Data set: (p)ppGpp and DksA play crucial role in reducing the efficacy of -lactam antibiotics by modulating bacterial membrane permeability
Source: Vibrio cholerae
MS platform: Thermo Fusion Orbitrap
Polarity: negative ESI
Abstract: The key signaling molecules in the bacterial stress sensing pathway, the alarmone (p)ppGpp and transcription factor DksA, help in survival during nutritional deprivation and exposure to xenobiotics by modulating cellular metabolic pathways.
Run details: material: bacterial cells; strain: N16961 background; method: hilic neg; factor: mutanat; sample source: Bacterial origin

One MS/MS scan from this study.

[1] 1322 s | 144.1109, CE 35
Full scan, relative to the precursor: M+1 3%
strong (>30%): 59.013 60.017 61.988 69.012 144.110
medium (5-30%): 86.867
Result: Tentative composition C8H15O2-. What was isolated is the M+1 isotope of that ion.
